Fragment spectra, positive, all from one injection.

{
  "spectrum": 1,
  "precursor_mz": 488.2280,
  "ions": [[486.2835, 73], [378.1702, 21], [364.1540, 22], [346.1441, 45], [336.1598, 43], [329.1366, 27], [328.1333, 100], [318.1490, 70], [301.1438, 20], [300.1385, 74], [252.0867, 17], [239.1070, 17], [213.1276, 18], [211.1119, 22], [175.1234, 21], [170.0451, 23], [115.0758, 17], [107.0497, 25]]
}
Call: Composition C26H34NO8+; not identified further. This ion alone may not settle the call. It comes off at 7.5 min.

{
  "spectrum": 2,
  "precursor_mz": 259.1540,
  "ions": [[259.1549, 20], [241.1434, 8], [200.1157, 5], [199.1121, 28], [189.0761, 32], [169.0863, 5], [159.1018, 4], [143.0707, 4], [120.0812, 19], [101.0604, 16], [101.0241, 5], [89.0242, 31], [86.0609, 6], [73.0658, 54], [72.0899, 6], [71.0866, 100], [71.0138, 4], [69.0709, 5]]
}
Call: By mass alone: 120.0812 C8H10N+, 101.0604 C5H9O2+, 89.0242 C3H5O3+, 86.0609 C4H8NO+. Possible markers: 120.0812 (phenylalanine immonium). Formula: undetermined. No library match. It comes off at 7.5 min.

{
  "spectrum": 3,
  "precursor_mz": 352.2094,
  "ions": [[352.2097, 100, "C17H31NNaO5+ (precursor)"], [293.1541, 7], [211.1122, 10, "C15H15O+"], [205.1226, 6], [183.1173, 4, "C14H15+"], [177.1277, 5, "C12H17O+"], [163.1120, 3, "C11H15O+"], [161.0599, 4, "C10H9O2+"], [156.0657, 5, "C7H10NO3+"], [135.0810, 3, "C9H11O+"], [121.0654, 13, "C8H9O+"], [117.0551, 6, "C5H9O3+"], [116.0789, 7], [115.0758, 35, "C6H11O2+"], [105.0705, 10, "C8H9+"], [101.0604, 8, "C5H9O2+"], [79.0550, 3, "C6H7+"], [73.0658, 7, "C4H9O+"]]
}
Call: Ion C17H31NNaO5+, likely [M+Na]+ of C17H31NO5; structure open. This ion alone may not settle the call. Estimated probability 0.89. It comes off at 7.5 min.

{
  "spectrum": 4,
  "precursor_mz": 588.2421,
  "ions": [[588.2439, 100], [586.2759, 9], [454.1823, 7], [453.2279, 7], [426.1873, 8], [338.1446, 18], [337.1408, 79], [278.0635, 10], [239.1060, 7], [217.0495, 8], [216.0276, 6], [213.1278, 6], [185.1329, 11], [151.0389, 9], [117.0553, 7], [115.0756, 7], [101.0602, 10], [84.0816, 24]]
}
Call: By mass alone: 117.0553 C5H9O3+, 115.0756 C6H11O2+, 101.0602 C5H9O2+, 84.0816 C5H10N+. Possible markers: 84.0816 (lysine or pipecolate immonium). Formula: undetermined. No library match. It comes off at 7.5 min.

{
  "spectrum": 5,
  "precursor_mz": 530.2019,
  "ions": [[528.2253, 33], [421.0559, 100], [383.0401, 41], [364.1550, 39, "C22H22NO4+"], [346.1450, 28, "C22H20NO3+"], [336.1601, 60, "C21H22NO3+"], [318.1494, 44, "C21H20NO2+"], [239.1070, 76, "C16H15O2+"], [213.1276, 39, "C15H17O+"], [211.1123, 53, "C15H15O+"], [185.1326, 36, "C14H17+"], [170.0450, 42, "C7H8NO4+"], [151.0393, 56, "C8H7O3+"], [117.0552, 42, "C5H9O3+"], [115.0758, 50, "C6H11O2+"], [101.0605, 71, "C5H9O2+"], [100.1129, 47, "C6H14N+"], [73.0659, 27, "C4H9O+"]]
}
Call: Ion C27H32NO10+, likely [M+H]+ of C27H31NO10; structure open. Estimated probability 0.89. It comes off at 7.5 min.

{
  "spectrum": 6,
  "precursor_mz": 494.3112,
  "ions": [[413.2880, 35], [412.2847, 100, "C26H38NO3+ loss of CH6O4"], [369.2426, 16, "C24H33O3+"], [351.2321, 26, "C24H31O2+"], [338.2563, 28], [337.2529, 98, "C24H33O+"], [320.2459, 16], [319.2423, 47, "C24H31+"], [241.1226, 16, "C16H17O2+"], [227.1434, 28, "C16H19O+"], [219.1384, 14, "C14H19O2+"], [213.1639, 18, "C16H21+"], [209.1336, 25, "C16H17+"], [159.1170, 34, "C12H15+"], [158.0814, 31, "C7H12NO3+"], [135.0809, 16, "C9H11O+"], [109.0290, 20, "C6H5O2+"], [76.0403, 23, "C2H6NO2+"]]
}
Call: Ion C27H44NO7+, likely [M+H]+ of C27H43NO7; structure open. Estimated probability 0.80. It comes off at 7.5 min.
Candidates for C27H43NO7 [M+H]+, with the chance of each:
CC(CCC(=O)NCC(=O)O)C1CCC2C3C(O)CC4CC(OC=O)CCC4(C)C3CC(O)C12C (in silico) 7%
CC(CCC(=O)NCC(=O)O)C1CCC2C3C(OC=O)CC4CC(O)CCC4(C)C3CC(O)C12C (in silico) 3%
other 90%

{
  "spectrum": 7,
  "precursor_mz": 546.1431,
  "ions": [[486.2529, 14], [380.0805, 14, "C17H18NO7S+"], [334.0747, 13, "C16H16NO5S+"], [277.0711, 31, "C14H13O6+"], [233.0806, 10], [231.0655, 34, "C13H11O4+"], [203.0706, 28, "C12H11O3+"], [190.0536, 11, "C7H12NO3S+"], [185.1330, 8, "C14H17+"], [173.0965, 10, "C12H13O+"], [162.0220, 9, "C5H8NO3S+"], [151.0392, 62, "C8H7O3+"], [148.0429, 100, "C5H10NO2S+"], [135.0808, 8, "C9H11O+"], [130.0503, 9, "C5H8NO3+"], [118.0328, 7, "C4H8NOS+"], [117.0553, 11, "C5H9O3+"], [102.0380, 11, "C4H8NS+"]]
}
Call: Tentative composition C26H28NO10S+. Estimated probability 0.61. It comes off at 7.5 min.

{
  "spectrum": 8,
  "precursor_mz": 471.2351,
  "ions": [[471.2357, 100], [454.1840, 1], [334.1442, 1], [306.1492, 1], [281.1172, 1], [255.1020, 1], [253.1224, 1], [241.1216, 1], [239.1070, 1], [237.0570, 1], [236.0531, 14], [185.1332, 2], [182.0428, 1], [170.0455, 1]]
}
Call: Composition C25H36NaO7+; not identified further. This ion alone may not settle the call. It comes off at 7.5 min.

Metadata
Organism or sample type: Fusarium fujikuroi
Mass spectrometer: Q Exactive
Study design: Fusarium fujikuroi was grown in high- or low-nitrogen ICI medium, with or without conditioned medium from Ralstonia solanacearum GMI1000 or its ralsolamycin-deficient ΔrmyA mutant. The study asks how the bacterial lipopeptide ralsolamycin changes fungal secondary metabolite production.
Medium: low-nitrogen ICI medium (6 mM NH4NO3)
Material: culture extract
Treatment: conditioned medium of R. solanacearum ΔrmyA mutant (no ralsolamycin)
Data set: Fusarium
Keywords: Co-Culture 10% ICI 100% ICI
